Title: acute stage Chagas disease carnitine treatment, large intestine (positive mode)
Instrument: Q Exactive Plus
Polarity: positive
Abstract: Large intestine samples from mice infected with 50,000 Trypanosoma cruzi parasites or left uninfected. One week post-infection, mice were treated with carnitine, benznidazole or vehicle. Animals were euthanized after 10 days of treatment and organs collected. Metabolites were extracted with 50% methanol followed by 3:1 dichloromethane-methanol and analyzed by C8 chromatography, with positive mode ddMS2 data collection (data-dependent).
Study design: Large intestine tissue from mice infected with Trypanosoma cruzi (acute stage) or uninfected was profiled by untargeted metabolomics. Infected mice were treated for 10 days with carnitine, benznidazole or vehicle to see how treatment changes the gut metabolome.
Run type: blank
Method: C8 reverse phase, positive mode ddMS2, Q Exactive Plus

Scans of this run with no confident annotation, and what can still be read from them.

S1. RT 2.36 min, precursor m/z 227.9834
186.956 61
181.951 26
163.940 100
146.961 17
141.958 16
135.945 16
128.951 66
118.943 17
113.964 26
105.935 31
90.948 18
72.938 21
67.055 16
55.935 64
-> Likely inorganic or metal-containing ion.

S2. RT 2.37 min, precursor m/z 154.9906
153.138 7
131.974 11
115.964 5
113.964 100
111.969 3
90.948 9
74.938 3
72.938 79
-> Likely inorganic or metal-containing ion.

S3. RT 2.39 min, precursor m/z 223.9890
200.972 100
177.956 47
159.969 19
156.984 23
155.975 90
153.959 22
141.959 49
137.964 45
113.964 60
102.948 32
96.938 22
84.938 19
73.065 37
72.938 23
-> Likely inorganic or metal-containing ion.

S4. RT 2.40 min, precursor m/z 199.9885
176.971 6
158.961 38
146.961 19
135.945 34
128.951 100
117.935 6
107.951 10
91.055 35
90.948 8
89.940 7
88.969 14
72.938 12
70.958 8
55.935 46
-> Likely inorganic or metal-containing ion.

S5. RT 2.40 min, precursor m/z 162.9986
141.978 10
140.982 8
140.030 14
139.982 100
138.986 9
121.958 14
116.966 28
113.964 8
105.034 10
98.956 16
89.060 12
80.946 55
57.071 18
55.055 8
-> Likely inorganic or metal-containing ion.

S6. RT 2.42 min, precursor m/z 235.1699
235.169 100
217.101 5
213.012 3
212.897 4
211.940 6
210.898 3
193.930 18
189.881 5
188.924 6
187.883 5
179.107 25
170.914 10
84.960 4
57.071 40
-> Best ion formula, uncertain: C15H23O2+.
Peak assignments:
  m/z 235.169 C15H23O2+ (precursor)
  m/z 179.107 C11H15O2+ (loss of C4H8)
  m/z 57.071 C4H9+
Possible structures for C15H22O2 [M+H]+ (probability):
  3,5-Ditert-butyl-4-hydroxybenzaldehyde, CC(C)(C)c1cc(C=O)cc(C(C)(C)C)c1O, p=13%
  3,5-Di-tert-butylsalicylaldehyde, CC(C)(C)c1cc(C=O)c(O)c(C(C)(C)C)c1, p=13%
  3,5-Di-tert-butylbenzoic acid, CC(C)(C)c1cc(C(=O)O)cc(C(C)(C)C)c1, p=9%
  not listed, p=65%

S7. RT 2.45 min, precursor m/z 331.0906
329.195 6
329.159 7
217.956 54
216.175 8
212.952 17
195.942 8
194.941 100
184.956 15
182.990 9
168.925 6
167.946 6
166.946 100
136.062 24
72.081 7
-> By mass alone: 72.081 C4H10N+.

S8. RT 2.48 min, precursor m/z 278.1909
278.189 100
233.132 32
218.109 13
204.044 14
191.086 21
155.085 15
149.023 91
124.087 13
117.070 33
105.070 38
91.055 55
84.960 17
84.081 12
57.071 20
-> The ion is C20H24N+.
Peak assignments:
  m/z 278.189 C20H24N+ (precursor)
  m/z 233.132 C18H17+ (loss of C2H7N)
  m/z 218.109 C17H14+•
  m/z 191.086 C15H11+ (loss of C5H13N)
  m/z 155.085 C12H11+
  m/z 117.070 C9H9+
  m/z 105.070 C8H9+
  m/z 91.055 C7H7+
  m/z 84.081 C5H10N+
  m/z 57.071 C4H9+

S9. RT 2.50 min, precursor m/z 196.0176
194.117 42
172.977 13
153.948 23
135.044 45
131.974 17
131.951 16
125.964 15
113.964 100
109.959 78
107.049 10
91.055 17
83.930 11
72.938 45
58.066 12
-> Likely inorganic or metal-containing ion.

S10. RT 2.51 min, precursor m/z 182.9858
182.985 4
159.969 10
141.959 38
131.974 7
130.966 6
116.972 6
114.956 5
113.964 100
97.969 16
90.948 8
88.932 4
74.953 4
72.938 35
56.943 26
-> Likely inorganic or metal-containing ion.

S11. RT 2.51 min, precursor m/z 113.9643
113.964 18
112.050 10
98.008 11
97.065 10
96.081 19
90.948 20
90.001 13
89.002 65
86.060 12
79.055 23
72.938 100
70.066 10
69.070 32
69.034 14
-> Likely inorganic or metal-containing ion. A better scan would help confirm this.

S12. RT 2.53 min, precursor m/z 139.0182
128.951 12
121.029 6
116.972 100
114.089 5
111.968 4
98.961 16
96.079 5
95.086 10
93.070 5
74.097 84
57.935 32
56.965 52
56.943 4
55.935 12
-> Likely inorganic or metal-containing ion. A better scan would help confirm this.

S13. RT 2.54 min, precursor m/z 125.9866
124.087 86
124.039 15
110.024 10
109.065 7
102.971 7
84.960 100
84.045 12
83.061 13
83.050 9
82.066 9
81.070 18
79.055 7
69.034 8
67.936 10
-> No confident match or formula.

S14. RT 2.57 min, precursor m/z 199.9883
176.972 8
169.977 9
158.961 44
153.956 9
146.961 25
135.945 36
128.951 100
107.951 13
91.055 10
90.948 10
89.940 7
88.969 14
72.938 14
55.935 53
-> Likely inorganic or metal-containing ion.

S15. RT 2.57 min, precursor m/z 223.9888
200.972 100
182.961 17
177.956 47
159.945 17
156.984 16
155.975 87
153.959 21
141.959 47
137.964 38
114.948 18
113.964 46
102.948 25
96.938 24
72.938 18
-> Likely inorganic or metal-containing ion.

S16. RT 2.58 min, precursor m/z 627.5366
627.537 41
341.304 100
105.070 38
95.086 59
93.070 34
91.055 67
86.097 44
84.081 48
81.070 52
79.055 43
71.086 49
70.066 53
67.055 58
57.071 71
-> By mass alone: 105.070 C8H9+, 95.086 C7H11+, 93.070 C7H9+, 91.055 C7H7+, 86.097 C5H12N+, 84.081 C5H10N+, 81.070 C6H9+, 79.055 C6H7+, 71.086 C5H11+, 70.066 C4H8N+, 67.055 C5H7+, 57.071 C4H9+. Often a marker: 91.055 (benzyl or tropylium), 84.081 (lysine or pipecolate immonium), 70.066 (proline immonium); isomers are possible.

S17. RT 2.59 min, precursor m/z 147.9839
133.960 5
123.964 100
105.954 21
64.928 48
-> Likely inorganic or metal-containing ion.

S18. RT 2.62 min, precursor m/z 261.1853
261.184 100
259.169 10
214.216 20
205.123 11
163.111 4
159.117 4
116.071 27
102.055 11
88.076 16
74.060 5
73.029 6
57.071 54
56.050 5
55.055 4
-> The ion is C17H25O2+.

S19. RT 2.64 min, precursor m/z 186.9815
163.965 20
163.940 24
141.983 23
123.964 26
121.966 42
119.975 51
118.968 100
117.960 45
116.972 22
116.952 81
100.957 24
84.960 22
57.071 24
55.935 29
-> Likely inorganic or metal-containing ion.

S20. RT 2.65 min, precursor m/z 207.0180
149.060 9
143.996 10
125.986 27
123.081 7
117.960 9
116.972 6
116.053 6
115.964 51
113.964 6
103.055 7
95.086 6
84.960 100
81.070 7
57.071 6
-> Likely inorganic or metal-containing ion.

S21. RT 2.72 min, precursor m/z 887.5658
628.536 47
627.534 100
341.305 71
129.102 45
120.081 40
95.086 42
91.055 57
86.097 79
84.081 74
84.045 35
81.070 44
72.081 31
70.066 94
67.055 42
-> By mass alone: 120.081 C8H10N+, 95.086 C7H11+, 91.055 C7H7+, 86.097 C5H12N+, 84.081 C5H10N+, 84.045 C4H6NO+, 81.070 C6H9+, 72.081 C4H10N+, 70.066 C4H8N+, 67.055 C5H7+. Often a marker: 120.081 (phenylalanine immonium), 91.055 (benzyl or tropylium), 84.081 (lysine or pipecolate immonium); isomers are possible.

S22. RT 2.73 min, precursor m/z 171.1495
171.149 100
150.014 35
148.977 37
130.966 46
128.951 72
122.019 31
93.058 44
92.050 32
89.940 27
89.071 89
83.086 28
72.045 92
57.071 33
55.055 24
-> The ion is C9H19N2O+. A better scan would help confirm this.

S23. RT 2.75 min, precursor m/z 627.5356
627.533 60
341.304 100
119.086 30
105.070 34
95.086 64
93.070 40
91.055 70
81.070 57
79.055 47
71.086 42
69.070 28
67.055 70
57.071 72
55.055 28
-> By mass alone: 119.086 C9H11+, 105.070 C8H9+, 95.086 C7H11+, 93.070 C7H9+, 91.055 C7H7+, 81.070 C6H9+, 79.055 C6H7+, 71.086 C5H11+, 69.070 C5H9+, 67.055 C5H7+, 57.071 C4H9+, 55.055 C4H7+. Often a marker: 91.055 (benzyl or tropylium); isomers are possible.

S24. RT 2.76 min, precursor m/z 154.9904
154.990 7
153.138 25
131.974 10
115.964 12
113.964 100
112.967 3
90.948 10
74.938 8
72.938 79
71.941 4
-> Likely inorganic or metal-containing ion.

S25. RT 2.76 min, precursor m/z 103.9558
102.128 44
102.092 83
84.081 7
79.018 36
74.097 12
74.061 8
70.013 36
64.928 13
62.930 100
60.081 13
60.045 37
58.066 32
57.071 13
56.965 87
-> Not annotated.

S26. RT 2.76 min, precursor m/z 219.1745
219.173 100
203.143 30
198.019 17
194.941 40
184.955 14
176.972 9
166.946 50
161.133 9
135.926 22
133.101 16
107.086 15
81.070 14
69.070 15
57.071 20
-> By mass alone: 161.133 C12H17+, 133.101 C10H13+, 107.086 C8H11+, 81.070 C6H9+, 69.070 C5H9+, 57.071 C4H9+.

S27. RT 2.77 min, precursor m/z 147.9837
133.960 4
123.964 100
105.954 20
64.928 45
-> Likely inorganic or metal-containing ion.

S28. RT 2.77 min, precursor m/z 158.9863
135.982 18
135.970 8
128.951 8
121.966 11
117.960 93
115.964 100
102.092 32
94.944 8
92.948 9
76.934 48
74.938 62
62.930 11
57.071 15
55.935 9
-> Likely inorganic or metal-containing ion.

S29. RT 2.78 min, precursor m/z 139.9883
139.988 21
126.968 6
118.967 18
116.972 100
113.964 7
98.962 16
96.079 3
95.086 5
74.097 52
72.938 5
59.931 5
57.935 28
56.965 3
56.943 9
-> Likely inorganic or metal-containing ion.
